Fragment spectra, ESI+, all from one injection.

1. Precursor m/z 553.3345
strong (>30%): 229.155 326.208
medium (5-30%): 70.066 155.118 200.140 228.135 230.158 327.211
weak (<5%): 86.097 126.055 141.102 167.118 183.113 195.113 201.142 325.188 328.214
Tentatively CCC(C)C(NC(=O)C(N)CC(N)=O)C(=O)N1CCCC1C(=O)N1CCCC1C(=O)NC(CC(C)C)C(=O)O or a related isomer (C26H44N6O7, [M+H]+). Likely class: Polypeptides. (p = 0.53). Eluted at 3.0 min.
Annotated peaks: 70.066 = C4H8N+; 155.118 = C8H15N2O+; 183.113 = C9H15N2O2+; 195.113 = C10H15N2O2+; 200.140 = C9H18N3O2+; 228.135 = C10H18N3O3+; 229.155 = C11H21N2O3+; 326.208 = C16H28N3O4+
Structure candidates for C26H44N6O7 [M+H]+, most likely first: CCC(C)C(NC(=O)C(N)CC(N)=O)C(=O)N1CCCC1C(=O)N1CCCC1C(=O)NC(CC(C)C)C(=O)O (30%); CCC(C)C(NC(=O)C1CCCN1C(=O)C1CCCN1C(=O)C(NC(=O)C(N)CC(N)=O)C(C)CC)C(=O)O (in silico) (10%); not listed (60%)

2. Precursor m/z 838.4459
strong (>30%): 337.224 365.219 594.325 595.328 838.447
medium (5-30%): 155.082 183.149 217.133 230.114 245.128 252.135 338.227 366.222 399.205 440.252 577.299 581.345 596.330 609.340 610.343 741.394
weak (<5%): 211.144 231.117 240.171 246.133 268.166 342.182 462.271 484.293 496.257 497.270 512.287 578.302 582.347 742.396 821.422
Tentatively CCC(C)C(NC(=O)C1CCCN1C(=O)CNC(=O)C1CCCN1C(=O)C(Cc1ccccc1)NC(=O)C1CCCN1)C(=O)N1CCCC1C(=O)NC(CC(N)=O)C(=O)O or a related isomer (C41H59N9O10, [M+H]+). Likely class: Peptidomimetics. (p = 0.52). Eluted at 3.0 min.
Annotated peaks: 155.082 = C7H11N2O2+; 183.149 = C10H19N2O+; 217.133 = C13H17N2O+; 230.114 = C9H16N3O4+; 245.128 = C14H17N2O2+; 252.135 = C12H18N3O3+; 577.299 = C27H41N6O8+; 741.394 = C36H53N8O9+ (C5H7NO lost); 838.447 = C41H60N9O10+ (precursor)
Structure candidates for C41H59N9O10 [M+H]+, most likely first: CCC(C)C(NC(=O)C1CCCN1C(=O)CNC(=O)C1CCCN1C(=O)C(Cc1ccccc1)NC(=O)C1CCCN1)C(=O)N1CCCC1C(=O)NC(CC(N)=O)C(=O)O (52%); CC(C)CC(NC(=O)C1CCCN1C(=O)CNC(=O)C1CCCN1C(=O)C(Cc1ccccc1)NC(=O)C1CCCN1)C(=O)N1CCCC1C(=O)NC(CC(N)=O)C(=O)O (in silico) (5%); not listed (43%)

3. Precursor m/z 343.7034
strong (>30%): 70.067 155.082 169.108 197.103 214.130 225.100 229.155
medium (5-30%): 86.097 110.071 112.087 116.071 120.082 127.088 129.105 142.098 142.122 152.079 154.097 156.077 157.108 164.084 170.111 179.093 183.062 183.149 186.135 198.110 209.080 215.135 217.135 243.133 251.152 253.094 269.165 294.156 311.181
Low-mass fragments fit 142.098 C6H12N3O+, 116.071 C5H10NO2+, 112.087 C5H10N3+, 110.071 C5H8N3+, 86.097 C5H12N+. Eluted at 3.0 min.

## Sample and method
Sample origin: Escherichia coli
MS platform: impact HD
Genotype: carries pCap05 vector with Akkermansia BGC
Extract: methanol-water (4:1)
Strain: BL21
Dataset: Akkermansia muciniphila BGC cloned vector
Tags: Gut microbiome, Akkermansia muciniphila
